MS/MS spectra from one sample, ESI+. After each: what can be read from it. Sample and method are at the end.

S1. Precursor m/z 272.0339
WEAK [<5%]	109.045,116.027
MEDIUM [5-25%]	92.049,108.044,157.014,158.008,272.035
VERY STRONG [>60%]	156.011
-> Candidate ion formulas, none certain: C9H10N3O5S+ (96% of fragment height). The first would be C9H9N3O5S as [M+H]+. Assuming C9H10N3O5S+: main product ions: 158.008 C5H4NO5+, 156.011 C6H6NO2S+, 116.027 C3H6N3S+, 108.044 C6H6NO+, 92.049 C6H6N+. It comes off at 169 s.

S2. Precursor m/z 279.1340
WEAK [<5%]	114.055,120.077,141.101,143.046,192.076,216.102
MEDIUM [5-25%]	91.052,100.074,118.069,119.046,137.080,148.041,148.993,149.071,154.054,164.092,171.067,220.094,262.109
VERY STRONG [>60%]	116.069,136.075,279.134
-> Composition C14H19N2O4+; not identified further. This scan alone may not settle the call. It comes off at 136 s.

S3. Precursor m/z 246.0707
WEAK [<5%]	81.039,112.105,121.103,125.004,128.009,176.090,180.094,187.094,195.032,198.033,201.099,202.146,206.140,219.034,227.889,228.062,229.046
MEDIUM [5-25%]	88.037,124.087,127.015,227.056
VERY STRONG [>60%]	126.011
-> Probably not a sample metabolite as such: iron adduct ion, FeC10H22OS+. Confidence 0.53. It comes off at 135 s.

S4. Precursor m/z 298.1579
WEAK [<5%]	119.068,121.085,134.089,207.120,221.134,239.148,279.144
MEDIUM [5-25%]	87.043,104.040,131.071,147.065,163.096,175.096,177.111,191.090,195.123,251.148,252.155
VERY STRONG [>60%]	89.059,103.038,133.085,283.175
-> Low-mass fragments fit 103.038 C4H7O3+, 89.059 C4H9O2+, 87.043 C4H7O2+. It comes off at 152 s.

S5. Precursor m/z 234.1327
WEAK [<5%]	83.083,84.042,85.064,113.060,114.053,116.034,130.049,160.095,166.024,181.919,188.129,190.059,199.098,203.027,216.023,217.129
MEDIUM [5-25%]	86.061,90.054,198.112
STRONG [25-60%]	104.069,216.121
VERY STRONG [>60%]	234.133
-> Composition C10H20NO5+; not identified further. It comes off at 145 s.

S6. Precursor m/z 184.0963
WEAK [<5%]	86.097,93.056,95.052,106.063,110.096,113.964,115.980,117.979,125.068,137.965,138.089,140.089,141.962,150.063,159.970,167.076,167.993,171.123
MEDIUM [5-25%]	110.060 [C6H8NO+ (loss of C3H6O2)],166.087 [C9H12NO2+ (loss of H2O)]
STRONG [25-60%]	124.075 [C7H10NO+ (loss of C2H4O2)]
VERY STRONG [>60%]	184.096 [C9H14NO3+ precursor]
-> Ion C9H14NO3+, likely [M+H]+ of C9H13NO3; structure open. This scan alone may not settle the call. Confidence 0.85. It comes off at 168 s.
Structure candidates for C9H13NO3 [M+H]+, most likely first: CC1(C)OC(=O)C2C(=O)NCCC21 (0.06); O=C(O)CC12CCCN1C(=O)CC2 (in silico) (0.04); other (0.90)

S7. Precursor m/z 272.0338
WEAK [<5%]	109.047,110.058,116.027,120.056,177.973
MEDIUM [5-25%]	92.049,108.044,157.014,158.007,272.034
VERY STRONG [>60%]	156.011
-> Candidate ion formulas, none certain: C9H10N3O5S+ (89% of fragment height). The first would be C9H9N3O5S as [M+H]+. Assuming C9H10N3O5S+: peaks explained: 158.007 C5H4NO5+, 156.011 C6H6NO2S+, 116.027 C3H6N3S+, 108.044 C6H6NO+, 92.049 C6H6N+. It comes off at 168 s.

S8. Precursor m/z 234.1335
WEAK [<5%]	83.074,84.043,87.041,90.055 [C3H8NO2+ (loss of C7H12O3)],109.065 [C7H9O+ (loss of C3H11NO4)],113.060,114.056,124.072,142.085,160.097,188.128 [C9H18NO3+ (loss of CH2O2)],199.109,218.128,231.162
MEDIUM [5-25%]	86.059 [C4H8NO+ (loss of C6H12O4)],104.071 [C4H10NO2+ (loss of C6H10O3)],112.040 [C5H6NO2+ (loss of C5H14O3)],130.050 [C5H8NO3+ (loss of C5H12O2)],198.111 [C10H16NO3+ (loss of 2 H2O)],217.129
STRONG [25-60%]	216.122 [C10H18NO4+ (loss of H2O)]
VERY STRONG [>60%]	234.133 [C10H20NO5+ precursor]
-> Tentatively Hopantenic acid, CC(C)(CO)C(O)C(=O)NCCCC(=O)O or a related isomer (C10H19NO5, [M+H]+). Confidence 0.63. It comes off at 144 s.
Structure candidates for C10H19NO5 [M+H]+, most likely first: Hopantenic acid, CC(C)(CO)C(O)C(=O)NCCCC(=O)O (0.34); CC(CNC(=O)C(O)C(C)(C)CO)C(=O)O (0.29); CC(CC(=O)O)NC(=O)C(O)C(C)(C)CO (0.03); other (0.34)

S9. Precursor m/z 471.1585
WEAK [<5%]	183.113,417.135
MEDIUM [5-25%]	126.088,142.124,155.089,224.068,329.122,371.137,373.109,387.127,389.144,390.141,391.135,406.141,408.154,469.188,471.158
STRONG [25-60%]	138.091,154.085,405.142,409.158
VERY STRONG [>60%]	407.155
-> Low-mass fragments fit 138.091 C8H12NO+. Candidate ion formulas, none certain: C24H27N2O6S+ (86% of fragment height). It comes off at 161 s.

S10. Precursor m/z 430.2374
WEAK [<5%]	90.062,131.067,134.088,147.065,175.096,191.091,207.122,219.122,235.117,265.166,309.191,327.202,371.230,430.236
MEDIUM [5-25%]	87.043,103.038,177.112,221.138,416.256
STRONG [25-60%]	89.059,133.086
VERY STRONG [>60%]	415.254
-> Low-mass fragments fit 103.038 C4H7O3+, 89.059 C4H9O2+, 87.043 C4H7O2+. It comes off at 170 s.

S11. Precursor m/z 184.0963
WEAK [<5%]	96.045 [C5H6NO+ (loss of C4H8O2)],97.967,113.962,120.080 [C8H10N+ (loss of CH2O2 + H2O)],123.093,125.061,136.935,143.964,144.991,146.063,155.049,155.973,159.966,176.026,178.996,181.023
MEDIUM [5-25%]	110.058,138.090 [C8H12NO+ (loss of CH2O2)],166.085 [C9H12NO2+ (loss of H2O)]
STRONG [25-60%]	124.075 [C7H10NO+ (loss of C2H4O2)]
VERY STRONG [>60%]	184.096 [C9H14NO3+ precursor]
-> Ion C9H14NO3+, likely [M+H]+ of C9H13NO3; structure open. This scan alone may not settle the call. Confidence 0.85. It comes off at 167 s.
Structure candidates for C9H13NO3 [M+H]+, most likely first: CC1(C)OC(=O)C2C(=O)NCCC21 (0.06); O=C(O)CC12CCCN1C(=O)CC2 (in silico) (0.04); other (0.90)

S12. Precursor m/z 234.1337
WEAK [<5%]	84.045 [C4H6NO+ (loss of C6H14O4)],85.064,105.078,114.056,124.074,130.049 [C5H8NO3+ (loss of C5H12O2)],131.070 [C6H11O3+ (loss of C4H9NO2)],148.097,152.102,160.095,189.132,198.051,199.117,217.101,217.131
MEDIUM [5-25%]	86.059 [C4H8NO+ (loss of C6H12O4)],112.037,188.127 [C9H18NO3+ (loss of CH2O2)],198.111
STRONG [25-60%]	104.069 [C4H10NO2+ (loss of C6H10O3)]
VERY STRONG [>60%]	216.123 [C10H18NO4+ (loss of H2O)],234.132 [C10H20NO5+ precursor]
-> Tentatively Hopantenic acid, CC(C)(CO)C(O)C(=O)NCCCC(=O)O or a related isomer (C10H19NO5, [M+H]+). Confidence 0.63. It comes off at 143 s.
Structure candidates for C10H19NO5 [M+H]+, most likely first: Hopantenic acid, CC(C)(CO)C(O)C(=O)NCCCC(=O)O (0.34); CC(CNC(=O)C(O)C(C)(C)CO)C(=O)O (0.29); CC(CC(=O)O)NC(=O)C(O)C(C)(C)CO (0.03); other (0.34)

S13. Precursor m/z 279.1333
WEAK [<5%]	100.075 [C5H10NO+ (loss of C9H9NO3)],150.053,239.109,242.140,256.097
MEDIUM [5-25%]	114.049,117.073,119.049 [C8H7O+ (loss of C6H12N2O3)],137.078,142.979,149.072,156.924,168.054,180.064 [C9H10NO3+ (loss of C5H9NO)],201.045,216.155,217.095,234.174,262.102
VERY STRONG [>60%]	116.069,136.076 [C8H10NO+ (loss of C6H9NO3)],279.135 [C14H19N2O4+ precursor]
-> Likely tyrosyl-proline, NC(Cc1ccc(O)cc1)C(=O)N1CCCC1C(=O)O or a close isomer (C14H18N2O4, [M+H]+). Likely class: Carboxylic acids and derivatives. This scan alone may not settle the call. Confidence 0.86. It comes off at 137 s.
Structure candidates for C14H18N2O4 [M+H]+, most likely first: tyrosyl-proline, NC(Cc1ccc(O)cc1)C(=O)N1CCCC1C(=O)O (0.86); other (0.14)

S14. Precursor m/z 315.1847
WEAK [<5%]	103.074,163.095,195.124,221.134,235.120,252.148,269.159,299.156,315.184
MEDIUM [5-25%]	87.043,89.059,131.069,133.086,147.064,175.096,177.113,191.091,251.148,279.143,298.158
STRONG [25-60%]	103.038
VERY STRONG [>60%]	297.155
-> Probably not a sample metabolite as such: magnesium adduct ion, MgC15H31O3S+. Confidence 0.50. It comes off at 151 s.

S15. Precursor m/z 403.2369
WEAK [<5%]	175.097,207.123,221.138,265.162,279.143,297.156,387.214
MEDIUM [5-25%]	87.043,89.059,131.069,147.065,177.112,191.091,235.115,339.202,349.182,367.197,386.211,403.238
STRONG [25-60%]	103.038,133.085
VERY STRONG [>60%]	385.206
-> Probably not a sample metabolite as such: magnesium adduct ion, MgC14H36N4O6Na+. Confidence 0.73. It comes off at 164 s.

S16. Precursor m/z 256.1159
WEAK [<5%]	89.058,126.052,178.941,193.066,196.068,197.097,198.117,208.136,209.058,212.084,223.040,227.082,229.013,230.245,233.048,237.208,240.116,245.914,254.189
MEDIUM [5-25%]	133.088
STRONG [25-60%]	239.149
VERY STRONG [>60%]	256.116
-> Composition C10H19NNaO5+; not identified further. This ion alone may not settle the call. It comes off at 145 s.

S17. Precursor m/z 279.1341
MEDIUM [5-25%]	117.073,121.058,130.945,135.989,136.922,137.075,165.057,183.914,208.136,216.083,216.120,222.029,231.121,244.024,251.076,263.109,263.235,274.010
STRONG [25-60%]	119.052
VERY STRONG [>60%]	116.070 [C5H10NO2+ (loss of C9H9NO2)],136.075 [C8H10NO+ (loss of C6H9NO3)],279.134 [C14H19N2O4+ precursor]
-> Likely tyrosyl-proline, NC(Cc1ccc(O)cc1)C(=O)N1CCCC1C(=O)O or a close isomer (C14H18N2O4, [M+H]+). Likely class: Carboxylic acids and derivatives. This scan alone may not settle the call. Confidence 0.86. It comes off at 134 s.
Structure candidates for C14H18N2O4 [M+H]+, most likely first: tyrosyl-proline, NC(Cc1ccc(O)cc1)C(=O)N1CCCC1C(=O)O (0.86); other (0.14)

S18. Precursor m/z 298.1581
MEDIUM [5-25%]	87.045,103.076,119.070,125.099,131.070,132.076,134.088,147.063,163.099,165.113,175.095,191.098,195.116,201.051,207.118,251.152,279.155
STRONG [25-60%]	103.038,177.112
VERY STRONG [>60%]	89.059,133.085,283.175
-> Low-mass fragments fit 89.059 C4H9O2+. It comes off at 153 s.

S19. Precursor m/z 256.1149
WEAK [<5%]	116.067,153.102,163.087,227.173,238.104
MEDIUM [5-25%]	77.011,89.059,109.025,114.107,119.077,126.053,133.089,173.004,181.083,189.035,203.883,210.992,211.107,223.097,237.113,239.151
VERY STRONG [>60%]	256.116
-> Composition C10H19NNaO5+; not identified further. This ion alone may not settle the call. It comes off at 146 s.

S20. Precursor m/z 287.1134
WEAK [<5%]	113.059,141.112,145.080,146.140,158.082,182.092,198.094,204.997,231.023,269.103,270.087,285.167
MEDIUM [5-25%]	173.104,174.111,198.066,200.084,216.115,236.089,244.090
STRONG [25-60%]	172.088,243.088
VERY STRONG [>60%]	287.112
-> Likely 10-(2-hydroxyethyl)-7,8-dimethylbenzo[g]pteridine-2,4-dione, Cc1cc2nc3c(=O)[nH]c(=O)nc-3n(CCO)c2cc1C (C14H14N4O3, [M+H]+). It comes off at 173 s.

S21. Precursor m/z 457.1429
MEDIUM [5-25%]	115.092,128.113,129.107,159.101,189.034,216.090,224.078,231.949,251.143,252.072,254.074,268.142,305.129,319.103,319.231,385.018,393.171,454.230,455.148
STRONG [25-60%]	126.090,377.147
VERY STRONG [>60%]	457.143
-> Low-mass fragments fit 159.101 C8H15O3+. It comes off at 161 s.

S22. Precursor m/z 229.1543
MEDIUM [5-25%]	96.070,117.068,126.035,132.102 [C6H14NO2+ (loss of C5H7NO)],141.101 [C7H13N2O+ (loss of C4H8O2)],144.070,154.028,162.010,163.938,167.120,169.090,175.086,184.143,186.953,204.966,205.963,210.110,211.108,212.161
STRONG [25-60%]	86.095 [C5H12N+ (loss of C6H9NO3)]
VERY STRONG [>60%]	116.071 [C5H10NO2+ (loss of C6H11NO)],229.153 [C11H21N2O3+ precursor]
-> Ion C11H21N2O3+, likely [M+H]+ of C11H20N2O3; structure open. Confidence 0.88. It comes off at 137 s.
Structure candidates for C11H20N2O3 [M+H]+, most likely first: H-Ile-Pro-OH, CCC(C)C(N)C(=O)N1CCCC1C(=O)O (0.10); other (0.90)

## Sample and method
Organism: Homo sapiens
MS platform: maXis impact HD
Study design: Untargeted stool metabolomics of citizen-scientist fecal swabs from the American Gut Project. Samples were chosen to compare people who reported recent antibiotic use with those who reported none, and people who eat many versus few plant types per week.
Material: stool (fecal swab)
Method: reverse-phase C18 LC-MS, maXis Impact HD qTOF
Extract: 90% ethanol-water
Project: American Gut Phase 1 - Metabolomics
Accession: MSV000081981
